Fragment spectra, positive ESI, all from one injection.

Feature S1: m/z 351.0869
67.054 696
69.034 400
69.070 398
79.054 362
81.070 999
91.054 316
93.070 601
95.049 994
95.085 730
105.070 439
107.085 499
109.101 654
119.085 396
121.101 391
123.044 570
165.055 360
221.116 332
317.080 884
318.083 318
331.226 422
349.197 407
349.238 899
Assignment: Best ion formula, uncertain: C20H15O6+. This scan alone may not settle the call. tR 298 s.

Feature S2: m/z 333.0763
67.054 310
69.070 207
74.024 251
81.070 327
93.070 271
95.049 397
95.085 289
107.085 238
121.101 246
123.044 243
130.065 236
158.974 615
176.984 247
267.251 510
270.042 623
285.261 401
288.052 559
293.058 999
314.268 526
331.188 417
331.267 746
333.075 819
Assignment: Best ion formula, uncertain: C20H13O5+. This scan alone may not settle the call. Some main peaks are unassigned, so the spectrum may be mixed. tR 298 s.

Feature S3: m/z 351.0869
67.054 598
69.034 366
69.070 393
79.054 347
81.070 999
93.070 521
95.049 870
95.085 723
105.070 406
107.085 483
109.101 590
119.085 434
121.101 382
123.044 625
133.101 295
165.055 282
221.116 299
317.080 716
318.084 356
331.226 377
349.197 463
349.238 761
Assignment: Best ion formula, uncertain: C20H15O6+. This scan alone may not settle the call. tR 299 s.

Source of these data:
Instrument: Q Exactive
Method: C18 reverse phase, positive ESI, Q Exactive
Run type: pooled QC
Project: Chemical and Genetic Fungal Diversity
MassIVE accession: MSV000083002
